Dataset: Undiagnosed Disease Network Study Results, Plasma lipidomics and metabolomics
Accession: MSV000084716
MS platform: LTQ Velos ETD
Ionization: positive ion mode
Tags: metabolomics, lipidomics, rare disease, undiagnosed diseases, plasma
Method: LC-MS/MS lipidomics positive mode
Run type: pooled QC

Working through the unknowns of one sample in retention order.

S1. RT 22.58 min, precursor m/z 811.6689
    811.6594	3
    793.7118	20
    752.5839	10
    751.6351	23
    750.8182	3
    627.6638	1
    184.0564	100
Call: Tentative composition C47H92N2O6P+. A better scan would help confirm this. Some main peaks are unassigned, so the spectrum may be mixed.

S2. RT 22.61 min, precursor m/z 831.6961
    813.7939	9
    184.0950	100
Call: Tentative composition C47H96N2O7P+. A better scan would help confirm this.

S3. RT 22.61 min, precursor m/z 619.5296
    619.5302	100 (C39H71O5+ (precursor))
    601.5198	53 (C39H69O4+ loss of H2O)
    545.4937	79 (C36H65O3+ loss of C3H6O2)
    527.4832	81 (C36H63O2+ loss of C3H8O3)
    149.1329	15 (C11H17+)
    137.1327	14 (C10H17+)
    135.1171	21 (C10H15+)
    133.1015	13 (C10H13+)
    123.1170	21 (C9H15+)
    121.1014	21 (C9H13+)
    111.1169	12 (C8H15+)
    109.1012	33 (C8H13+)
    97.1011	23 (C7H13+)
    95.0854	36 (C7H11+)
Call: C39H71O5+; most likely C39H70O5 as [M+H]+. No structure assigned.

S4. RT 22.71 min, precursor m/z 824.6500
    795.5032	4
    765.6546	50 (C47H90O5P+ loss of CHNO2)
    764.7094	44
    763.7538	6
    641.6060	4
    640.7010	2
    510.5467	2
    184.0763	100 (C12H10NO+)
Call: C48H91NO7P+; most likely C48H90NO7P as [M+H]+. No structure assigned. A better scan would help confirm this.

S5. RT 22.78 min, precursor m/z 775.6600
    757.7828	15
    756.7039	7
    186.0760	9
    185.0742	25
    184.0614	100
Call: Tentative composition C44H90N2O6P+. The selected precursor is its M+2 isotope peak.

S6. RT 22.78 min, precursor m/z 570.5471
    570.5476	100 (C35H72NO4+ (precursor))
    272.2967	15
    254.2863	7
    225.2217	16 (C15H29O+)
    149.1327	5 (C11H17+)
    137.1327	4 (C10H17+)
    135.1170	11 (C10H15+)
    123.1169	9 (C9H15+)
    121.1012	12 (C9H13+)
    111.1174	4 (C8H15+)
    109.1012	16 (C8H13+)
    107.0855	3 (C8H11+)
    97.1014	6 (C7H13+)
    95.0854	23 (C7H11+)
Call: Tentative composition C35H72NO4+. A better scan would help confirm this.

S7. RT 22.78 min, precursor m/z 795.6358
    795.6364	2 (C44H89N2NaO6P+ (precursor))
    737.5663	3
    736.5626	35 (C41H80NNaO6P+ loss of C3H9N)
    613.5749	8
    612.5696	100
    590.5888	2
    572.5773	3
    146.9820	15 (C2H5NaO4P+)
Call: C44H89N2NaO6P+; most likely C44H89N2O6P as [M+Na]+. No structure assigned. Class: Sphingolipids.

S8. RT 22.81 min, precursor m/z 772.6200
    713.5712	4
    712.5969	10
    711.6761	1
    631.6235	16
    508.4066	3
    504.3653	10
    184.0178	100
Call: Tentative composition C44H87NO7P+. A better scan would help confirm this. Some main peaks are unassigned, so the spectrum may be mixed.

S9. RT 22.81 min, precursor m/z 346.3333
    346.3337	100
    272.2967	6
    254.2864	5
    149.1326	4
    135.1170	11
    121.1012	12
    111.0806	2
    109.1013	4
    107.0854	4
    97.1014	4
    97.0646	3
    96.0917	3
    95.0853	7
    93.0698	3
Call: Fragments with one fitting formula: 135.1170 C10H15+, 121.1012 C9H13+, 111.0806 C7H11O+, 109.1013 C8H13+, 107.0854 C8H11+, 97.1014 C7H13+, 95.0853 C7H11+, 93.0698 C7H9+. Ranked ion formulas (unconfirmed): C20H44NO3+, score 0.19.

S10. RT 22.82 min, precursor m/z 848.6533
    848.6544	23 (C50H91NO7P+ (precursor))
    789.6377	44 (C48H88NO5P+•)
    788.6125	45 (C48H85O6P+•)
    665.7567	3
    664.6708	2
    562.4437	4
    526.4182	14
    184.0170	100
Call: Composition C50H91NO7P+; not identified further. Class: Glycerophospholipids. A better scan would help confirm this.

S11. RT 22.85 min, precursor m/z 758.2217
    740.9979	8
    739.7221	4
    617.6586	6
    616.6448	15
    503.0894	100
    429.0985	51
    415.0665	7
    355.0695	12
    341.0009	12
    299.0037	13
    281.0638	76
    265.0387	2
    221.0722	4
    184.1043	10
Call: Reads as siloxane background ion. A better scan would help confirm this.

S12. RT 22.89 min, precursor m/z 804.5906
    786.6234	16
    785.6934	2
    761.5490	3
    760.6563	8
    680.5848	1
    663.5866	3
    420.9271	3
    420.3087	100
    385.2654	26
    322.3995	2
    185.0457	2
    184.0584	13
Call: Composition C47H83NO7P+; not identified further. A better scan would help confirm this.

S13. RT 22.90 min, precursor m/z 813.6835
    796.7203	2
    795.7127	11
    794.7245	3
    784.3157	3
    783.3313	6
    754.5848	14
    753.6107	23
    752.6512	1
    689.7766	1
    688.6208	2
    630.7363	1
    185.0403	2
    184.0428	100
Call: Tentative composition C47H94N2O6P+.

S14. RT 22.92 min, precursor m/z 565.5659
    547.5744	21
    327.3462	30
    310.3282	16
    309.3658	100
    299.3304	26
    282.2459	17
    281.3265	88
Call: Composition C36H73N2O2+; not identified further. A better scan would help confirm this. Some main peaks are unassigned, so the spectrum may be mixed.

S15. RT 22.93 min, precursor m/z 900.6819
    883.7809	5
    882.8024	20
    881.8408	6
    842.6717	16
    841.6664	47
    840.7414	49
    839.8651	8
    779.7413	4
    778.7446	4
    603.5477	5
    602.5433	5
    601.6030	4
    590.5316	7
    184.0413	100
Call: Tentative composition C54H95NO7P+. A better scan would help confirm this.
